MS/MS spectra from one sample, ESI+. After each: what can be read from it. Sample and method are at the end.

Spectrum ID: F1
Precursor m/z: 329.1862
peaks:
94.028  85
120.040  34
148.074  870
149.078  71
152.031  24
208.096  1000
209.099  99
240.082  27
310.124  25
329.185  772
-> Ion formula probably C19H25N2O3+. Estimated probability 0.67. RT 3.5 min.
Peaks: 329.185 = precursor; 208.096 = C11H14NO3+; 148.074 = C9H10NO+; 94.028 = C5H4NO+

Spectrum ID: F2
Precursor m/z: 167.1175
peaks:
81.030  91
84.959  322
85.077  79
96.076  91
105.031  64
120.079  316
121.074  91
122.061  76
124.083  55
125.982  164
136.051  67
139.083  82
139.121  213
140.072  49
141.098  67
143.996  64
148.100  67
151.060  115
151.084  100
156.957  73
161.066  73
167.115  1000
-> Neutral losses: CO to 139.121, C2H6O to 121.074. Small ions: 85.077 C4H9N2+. RT 3.8 min.

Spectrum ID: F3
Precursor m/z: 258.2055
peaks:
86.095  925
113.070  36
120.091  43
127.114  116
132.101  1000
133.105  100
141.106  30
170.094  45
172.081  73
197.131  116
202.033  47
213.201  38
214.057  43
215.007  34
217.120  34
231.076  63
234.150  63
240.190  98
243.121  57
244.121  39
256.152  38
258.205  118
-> Ion C14H28NO3+, likely [M+H]+ of C14H27NO3; structure open. A better scan would help confirm this. Estimated probability 0.79. RT 3.7 min.
Peaks: 258.205 = precursor; 132.101 = C6H14NO2+; 86.095 = C5H12N+
Possible structures for C14H27NO3 [M+H]+ (probability): Leu-C8:0, CCCCCCCC(=O)NC(CC(C)C)C(=O)O, p=0.13; 2-(octanoylamino)hexanoic acid, CCCCCCCC(=O)NC(CCCC)C(=O)O, p=0.03; none of these, p=0.84

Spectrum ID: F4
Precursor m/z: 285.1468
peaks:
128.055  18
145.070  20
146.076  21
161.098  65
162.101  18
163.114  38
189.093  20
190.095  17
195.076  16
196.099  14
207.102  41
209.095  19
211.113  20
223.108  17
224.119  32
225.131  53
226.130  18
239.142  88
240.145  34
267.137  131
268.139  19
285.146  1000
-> Neutral losses: H2O to 267.137, CH2O2 to 239.142. RT 3.4 min.

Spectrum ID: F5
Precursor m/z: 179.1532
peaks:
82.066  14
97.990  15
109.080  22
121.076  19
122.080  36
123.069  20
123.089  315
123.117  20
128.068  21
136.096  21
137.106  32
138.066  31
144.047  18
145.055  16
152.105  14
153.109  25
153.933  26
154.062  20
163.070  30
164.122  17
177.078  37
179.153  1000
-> Ion formula C11H19N2+; adduct and structure open. A better scan would help confirm this. RT 3.7 min.

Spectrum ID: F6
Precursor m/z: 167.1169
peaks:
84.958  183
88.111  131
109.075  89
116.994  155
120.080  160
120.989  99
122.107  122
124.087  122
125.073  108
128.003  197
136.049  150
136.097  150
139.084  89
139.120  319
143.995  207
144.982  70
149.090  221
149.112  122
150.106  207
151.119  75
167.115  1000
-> Neutral losses: C2H4 to 139.084. Small ions: 88.111 C5H14N+. RT 3.7 min.

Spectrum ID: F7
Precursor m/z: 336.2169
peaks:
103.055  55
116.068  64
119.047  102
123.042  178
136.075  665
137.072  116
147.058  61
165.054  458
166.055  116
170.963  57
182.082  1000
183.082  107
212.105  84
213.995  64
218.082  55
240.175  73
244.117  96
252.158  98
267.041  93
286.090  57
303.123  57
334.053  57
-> Likely C10:0 N-Acyl Tyrosine, CCCCCCCCCC(=O)NC(Cc1ccc(O)cc1)C(=O)O or a close isomer (C19H29NO4, [M+H]+). A better scan would help confirm this. Estimated probability 0.70. RT 3.8 min.
Peaks: 252.158 = C14H22NO3+ loss of C5H8O; 240.175 = C17H22N+ loss of C2H8O4; 182.082 = C9H12NO3+; 165.054 = C9H9O3+; 136.075 = C8H10NO+; 119.047 = C8H7O+; 103.055 = C8H7+
Possible structures for C19H29NO4 [M+H]+ (probability): C10:0 N-Acyl Tyrosine, CCCCCCCCCC(=O)NC(Cc1ccc(O)cc1)C(=O)O, p=0.37; none of these, p=0.63

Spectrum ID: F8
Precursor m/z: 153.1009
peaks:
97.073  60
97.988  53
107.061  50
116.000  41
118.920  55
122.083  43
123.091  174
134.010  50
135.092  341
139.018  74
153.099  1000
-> Neutral losses: CH2O to 123.091. Ranked ion formulas (unconfirmed): C8H13N2O+ 0.76. If right, neutral C8H12N2O, [M+H]+. Under C8H13N2O+: fragment formulas: 135.092 C8H11N2+, 123.091 C7H11N2+, 107.061 C6H7N2+. RT 3.5 min.

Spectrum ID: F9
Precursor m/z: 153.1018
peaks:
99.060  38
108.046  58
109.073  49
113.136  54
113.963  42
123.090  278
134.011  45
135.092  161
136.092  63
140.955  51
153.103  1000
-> Ion C8H13N2O+, likely [M+H]+ of C8H12N2O; structure open. RT 3.6 min.

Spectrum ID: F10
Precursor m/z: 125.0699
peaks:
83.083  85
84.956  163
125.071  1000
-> Ion formula C6H9N2O+; adduct and structure open. A better scan would help confirm this. RT 3.8 min.

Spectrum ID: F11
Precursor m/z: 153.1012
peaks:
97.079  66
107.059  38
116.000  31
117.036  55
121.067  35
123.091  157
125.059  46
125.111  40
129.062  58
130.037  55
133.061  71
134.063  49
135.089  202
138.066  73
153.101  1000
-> Ion formula C8H13N2O+; adduct and structure open. A better scan would help confirm this. RT 3.6 min.

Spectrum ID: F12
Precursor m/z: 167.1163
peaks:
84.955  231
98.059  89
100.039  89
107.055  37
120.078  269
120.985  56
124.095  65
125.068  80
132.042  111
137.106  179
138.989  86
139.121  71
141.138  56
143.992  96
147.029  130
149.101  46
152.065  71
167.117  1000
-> Ion formula probably C9H15N2O+. A better scan would help confirm this. RT 3.6 min.

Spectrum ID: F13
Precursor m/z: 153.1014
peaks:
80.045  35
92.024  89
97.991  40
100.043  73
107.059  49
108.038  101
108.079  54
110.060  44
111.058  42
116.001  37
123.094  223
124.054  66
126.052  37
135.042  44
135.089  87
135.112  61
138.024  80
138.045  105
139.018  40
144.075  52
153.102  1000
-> Ion formula C8H13N2O+; adduct and structure open. A better scan would help confirm this. RT 3.5 min.

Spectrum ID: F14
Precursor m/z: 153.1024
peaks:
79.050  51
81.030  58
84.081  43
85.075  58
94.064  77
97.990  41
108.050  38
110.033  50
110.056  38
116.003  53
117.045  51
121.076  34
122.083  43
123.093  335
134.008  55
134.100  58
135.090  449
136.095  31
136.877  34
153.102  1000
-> Ion C8H13N2O+, likely [M+H]+ of C8H12N2O; structure open. Estimated probability 0.85. RT 3.6 min.
Peaks: 153.102 = precursor; 135.090 = C8H11N2+ loss of H2O; 123.093 = C7H11N2+ loss of CH2O; 121.076 = C7H9N2+ loss of CH4O; 94.064 = C6H8N+ loss of C2H5NO; 85.075 = C4H9N2+ loss of C4H4O; 84.081 = C5H10N+ loss of C3H3NO
Possible structures for C8H12N2O [M+H]+ (probability): CCc1nc(CO)cnc1C (in silico), p=0.04; CCc1cnc(CCO)cn1 (in silico), p=0.03; CCc1cncc(CCO)n1 (in silico), p=0.03; none of these, p=0.90

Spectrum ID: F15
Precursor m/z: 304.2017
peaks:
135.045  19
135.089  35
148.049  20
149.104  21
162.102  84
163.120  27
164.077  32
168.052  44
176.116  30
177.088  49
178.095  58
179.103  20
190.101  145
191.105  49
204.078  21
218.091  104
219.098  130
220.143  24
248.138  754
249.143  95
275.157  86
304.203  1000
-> Ion C17H26N3O2+, likely [M+H]+ of C17H25N3O2; structure open. Estimated probability 0.84. RT 3.5 min.
Peaks: 304.203 = precursor; 248.138 = C13H18N3O2+ loss of C4H8; 218.091 = C11H12N3O2+ loss of C6H14; 178.095 = C9H12N3O+; 162.102 = C9H12N3+

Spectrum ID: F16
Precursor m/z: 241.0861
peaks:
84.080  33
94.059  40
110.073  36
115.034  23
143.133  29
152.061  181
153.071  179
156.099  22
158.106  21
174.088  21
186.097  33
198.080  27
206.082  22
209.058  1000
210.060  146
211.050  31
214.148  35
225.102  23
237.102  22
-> Ion C15H13O3+, likely [M+H]+ of C15H12O3; structure open. A better scan would help confirm this. Estimated probability 0.82. RT 3.6 min.
Peaks: 209.058 = C14H9O2+ loss of CH4O; 153.071 = C12H9+ loss of C3H4O3
Possible structures for C15H12O3 [M+H]+ (probability): Methyl 2-benzoylbenzoate, COC(=O)c1ccccc1C(=O)c1ccccc1, p=0.17; methyl 2-(4-formylphenyl)benzoate, COC(=O)c1ccccc1-c1ccc(C=O)cc1, p=0.03; methyl 2-(2-formylphenyl)benzoate, COC(=O)c1ccccc1-c1ccccc1C=O, p=0.03; none of these, p=0.77

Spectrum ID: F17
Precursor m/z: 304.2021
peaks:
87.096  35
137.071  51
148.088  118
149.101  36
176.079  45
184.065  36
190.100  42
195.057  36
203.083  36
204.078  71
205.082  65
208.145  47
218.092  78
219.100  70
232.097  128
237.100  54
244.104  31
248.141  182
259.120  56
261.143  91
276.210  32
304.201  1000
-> Ion formula probably C17H26N3O2+. RT 3.5 min.

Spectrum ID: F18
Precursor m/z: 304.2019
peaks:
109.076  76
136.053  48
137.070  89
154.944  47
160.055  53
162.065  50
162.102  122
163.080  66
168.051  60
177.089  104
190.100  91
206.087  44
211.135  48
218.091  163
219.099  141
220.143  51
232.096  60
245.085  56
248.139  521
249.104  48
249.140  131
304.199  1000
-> Ion C17H26N3O2+, likely [M+H]+ of C17H25N3O2; structure open. A better scan would help confirm this. Estimated probability 0.73. RT 3.6 min.
Peaks: 304.199 = precursor; 248.139 = C13H18N3O2+ loss of C4H8; 220.143 = C12H18N3O+ loss of C5H8O; 218.091 = C11H12N3O2+ loss of C6H14; 162.102 = C9H12N3+; 162.065 = C8H8N3O+; 137.070 = C7H9N2O+; 109.076 = C6H9N2+

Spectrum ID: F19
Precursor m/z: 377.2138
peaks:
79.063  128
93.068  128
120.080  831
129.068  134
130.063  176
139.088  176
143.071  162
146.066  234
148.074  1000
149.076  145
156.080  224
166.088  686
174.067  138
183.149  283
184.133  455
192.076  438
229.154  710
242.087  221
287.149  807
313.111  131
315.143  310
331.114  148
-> Small ions: 139.088 C7H11N2O+. Ranked ion formulas (unconfirmed): C14H29N6O6+ 0.13. RT 3.6 min.

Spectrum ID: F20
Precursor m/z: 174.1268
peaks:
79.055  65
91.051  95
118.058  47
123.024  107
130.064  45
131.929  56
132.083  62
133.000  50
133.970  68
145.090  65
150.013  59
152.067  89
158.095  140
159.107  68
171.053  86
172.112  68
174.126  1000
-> Ion C12H16N+, likely [M+H]+ of C12H15N; structure open. RT 3.7 min.

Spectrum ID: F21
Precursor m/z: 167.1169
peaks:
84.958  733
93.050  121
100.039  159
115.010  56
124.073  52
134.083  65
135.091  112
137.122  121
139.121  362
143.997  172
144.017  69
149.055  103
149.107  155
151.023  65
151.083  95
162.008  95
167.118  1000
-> Ion formula probably C9H15N2O+. A better scan would help confirm this. RT 3.6 min.

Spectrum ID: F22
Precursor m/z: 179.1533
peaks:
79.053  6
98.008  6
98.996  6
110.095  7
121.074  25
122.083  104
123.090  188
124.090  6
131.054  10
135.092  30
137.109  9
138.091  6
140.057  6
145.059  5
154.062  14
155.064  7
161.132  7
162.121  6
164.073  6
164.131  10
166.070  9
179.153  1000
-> Ion C11H19N2+, likely [M+H]+ of C11H18N2; structure open. A better scan would help confirm this. Estimated probability 0.79. RT 3.6 min.
Peaks: 179.153 = precursor; 135.092 = C8H11N2+ loss of C3H8; 123.090 = C7H11N2+ loss of C4H8
Possible structures for C11H18N2 [M+H]+ (probability): Cc1cnc(C)c(CCC(C)C)n1, p=0.13; 2,5-Dimethyl-3-(2-methylbutyl)pyrazine, CCC(C)Cc1nc(C)cnc1C, p=0.05; 3,5-dimethyl-2-(3-methylbutyl)pyrazine, Cc1cnc(CCC(C)C)c(C)n1, p=0.04; 2,3-dimethyl-5-(2-methylbutyl)pyrazine, CCC(C)Cc1cnc(C)c(C)n1, p=0.04; 5-Isopentyl-2,3-dimethylpyrazine, Cc1ncc(CCC(C)C)nc1C, p=0.03; none of these, p=0.71

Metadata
Organism: Klebsiella oxytoca
Acquired on: maXis 4G
Medium: tryptic soy broth
Extract: solid-phase extraction, methanol eluate
Material: culture supernatant
Project: AMG Bloom Attack
Repository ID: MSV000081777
